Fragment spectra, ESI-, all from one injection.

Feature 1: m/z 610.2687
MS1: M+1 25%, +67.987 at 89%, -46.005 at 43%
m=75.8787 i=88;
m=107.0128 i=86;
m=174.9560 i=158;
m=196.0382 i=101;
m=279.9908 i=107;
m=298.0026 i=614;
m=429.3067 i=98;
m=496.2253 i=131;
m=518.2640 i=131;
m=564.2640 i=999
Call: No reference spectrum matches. Ranked ion formulas (unconfirmed): C25H46N3O10P2-, score 0.19. Retention 2.8 min. Energy setting: 25.

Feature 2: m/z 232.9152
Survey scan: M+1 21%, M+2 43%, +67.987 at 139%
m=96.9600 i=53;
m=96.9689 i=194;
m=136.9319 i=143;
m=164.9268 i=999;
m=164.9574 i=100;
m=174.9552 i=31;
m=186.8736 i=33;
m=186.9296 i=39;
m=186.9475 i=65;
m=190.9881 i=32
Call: Reads as inorganic or metal-containing ion. (p = 0.80). Retention 2.7 min. Energy setting: 25.

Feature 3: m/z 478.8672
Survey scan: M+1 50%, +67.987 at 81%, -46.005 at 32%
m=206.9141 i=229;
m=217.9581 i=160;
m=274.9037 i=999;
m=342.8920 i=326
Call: Reads as inorganic or metal-containing ion. (p = 0.80). Retention 2.5 min. Energy setting: 25.

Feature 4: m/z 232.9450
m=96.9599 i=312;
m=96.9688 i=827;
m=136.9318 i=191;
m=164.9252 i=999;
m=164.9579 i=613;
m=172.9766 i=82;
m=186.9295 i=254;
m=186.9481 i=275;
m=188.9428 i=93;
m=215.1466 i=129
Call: Reads as inorganic or metal-containing ion. (p = 0.80) The spectrum may be mixed. Retention 2.9 min. Energy setting: 25.

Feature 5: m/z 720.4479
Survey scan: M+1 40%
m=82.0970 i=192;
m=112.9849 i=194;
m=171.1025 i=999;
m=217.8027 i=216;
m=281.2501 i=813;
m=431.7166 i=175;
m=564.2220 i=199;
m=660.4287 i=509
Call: Tentative composition C36H67NO11P-. Retention 2.5 min. Energy setting: 25.
Annotated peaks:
281.2501 = C18H33O2-
171.1025 = C9H15O3-

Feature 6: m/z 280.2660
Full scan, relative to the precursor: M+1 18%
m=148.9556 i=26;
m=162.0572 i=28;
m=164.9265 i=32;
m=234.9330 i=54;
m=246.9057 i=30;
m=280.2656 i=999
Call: Ion formula C18H34NO-; adduct and structure open. Possibly formed in the source. Retention 2.5 min. Energy setting: 25.

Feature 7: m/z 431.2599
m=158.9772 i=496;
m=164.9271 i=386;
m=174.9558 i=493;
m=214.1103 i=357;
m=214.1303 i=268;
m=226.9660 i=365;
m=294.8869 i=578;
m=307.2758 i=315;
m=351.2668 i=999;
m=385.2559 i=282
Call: Ion formula C21H39N2O5S-; adduct and structure open. Another ion of the same compound would help confirm this. The spectrum may be mixed. Retention 2.6 min. Energy setting: 25.

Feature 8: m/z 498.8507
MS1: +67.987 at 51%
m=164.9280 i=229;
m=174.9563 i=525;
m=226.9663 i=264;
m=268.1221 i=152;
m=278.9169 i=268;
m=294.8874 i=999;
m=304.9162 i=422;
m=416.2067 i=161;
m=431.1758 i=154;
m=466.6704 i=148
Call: Reads as inorganic or metal-containing ion. (p = 0.80). Retention 2.4 min. Energy setting: 25.

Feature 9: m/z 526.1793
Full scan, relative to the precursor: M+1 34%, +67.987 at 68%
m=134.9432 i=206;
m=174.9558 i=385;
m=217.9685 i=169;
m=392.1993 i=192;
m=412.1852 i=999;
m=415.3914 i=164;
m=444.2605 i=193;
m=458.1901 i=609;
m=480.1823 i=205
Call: Tentative composition C25H27F2N3NaO6-. Another ion of the same compound would help confirm this. (p = 0.71). Retention 2.6 min. Energy setting: 25.
Annotated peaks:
458.1901 = C24H26F2N3O4-
412.1852 = C23H24F2N3O2-

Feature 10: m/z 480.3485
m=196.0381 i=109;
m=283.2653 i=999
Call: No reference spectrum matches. Ranked ion formulas (unconfirmed): C24H51NO6P-, score 0.60. If right, neutral C24H52NO6P, [M-H]-. If C24H51NO6P-: main product ions: 283.2653 C18H35O2-, 196.0381 C5H11NO5P-. The spectrum may be mixed. Retention 2.8 min. Energy setting: 25.

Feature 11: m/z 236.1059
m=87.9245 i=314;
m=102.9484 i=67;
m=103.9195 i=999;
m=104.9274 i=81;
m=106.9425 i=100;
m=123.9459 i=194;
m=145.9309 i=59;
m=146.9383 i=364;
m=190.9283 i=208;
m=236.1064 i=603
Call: Reads as inorganic or metal-containing ion. (p = 0.80) The spectrum may be mixed. Retention 2.9 min. Energy setting: 25.

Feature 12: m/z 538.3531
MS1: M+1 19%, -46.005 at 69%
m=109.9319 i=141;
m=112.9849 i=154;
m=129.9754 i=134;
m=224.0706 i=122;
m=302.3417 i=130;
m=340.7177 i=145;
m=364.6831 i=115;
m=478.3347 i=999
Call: Ion formula C26H53NO8P-; adduct and structure open. This scan alone may not settle the call. Retention 2.5 min. Energy setting: 25.

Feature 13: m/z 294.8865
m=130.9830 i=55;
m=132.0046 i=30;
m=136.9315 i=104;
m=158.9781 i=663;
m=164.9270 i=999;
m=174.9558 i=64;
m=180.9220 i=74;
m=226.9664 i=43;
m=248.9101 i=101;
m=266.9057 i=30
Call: Reads as inorganic or metal-containing ion. (p = 0.80) The spectrum may be mixed. Retention 2.5 min. Energy setting: 25.

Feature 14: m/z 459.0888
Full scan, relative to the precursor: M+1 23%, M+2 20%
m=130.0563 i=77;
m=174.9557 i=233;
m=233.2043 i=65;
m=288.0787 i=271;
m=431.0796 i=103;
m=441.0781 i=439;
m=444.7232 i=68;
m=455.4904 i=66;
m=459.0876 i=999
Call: [M-H]- of C24H17ClN4O4; best candidate, uncertain: Cc1ccc([N+](=O)[O-])cc1N=Nc1c(O)c(C(=O)Nc2ccc(Cl)cc2)cc2ccccc12. This scan alone may not settle the call. (p = 0.59). Retention 2.5 min. Energy setting: 25.
Annotated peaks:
459.0876 = C24H16ClN4O4- (precursor)
441.0781 = C24H14ClN4O3-
288.0787 = C17H10N3O2-
174.9557 = C4ClN2O4-
Candidates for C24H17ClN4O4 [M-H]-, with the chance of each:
Cc1ccc([N+](=O)[O-])cc1N=Nc1c(O)c(C(=O)Nc2ccc(Cl)cc2)cc2ccccc12 59%
none of these 41%

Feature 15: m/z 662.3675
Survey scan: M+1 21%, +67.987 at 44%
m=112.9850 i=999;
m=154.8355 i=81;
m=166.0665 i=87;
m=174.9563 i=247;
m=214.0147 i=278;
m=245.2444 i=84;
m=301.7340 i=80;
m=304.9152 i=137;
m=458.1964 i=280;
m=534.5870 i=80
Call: Tentative composition C30H58NNaO11P-. Another ion of the same compound would help confirm this. (p = 0.76). Retention 2.8 min. Energy setting: 25.
Annotated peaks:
166.0665 = C12H8N-
112.9850 = C2H2NaO4-

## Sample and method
Species: Homo sapiens
Mass spectrometer: ABI Sciex 6600 TripleTOF
Study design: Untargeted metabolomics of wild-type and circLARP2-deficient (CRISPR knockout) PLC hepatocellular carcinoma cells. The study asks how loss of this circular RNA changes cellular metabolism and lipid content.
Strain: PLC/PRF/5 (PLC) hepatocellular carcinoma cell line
Material: Cultured cells
Genotype: circLARP2 knockout
This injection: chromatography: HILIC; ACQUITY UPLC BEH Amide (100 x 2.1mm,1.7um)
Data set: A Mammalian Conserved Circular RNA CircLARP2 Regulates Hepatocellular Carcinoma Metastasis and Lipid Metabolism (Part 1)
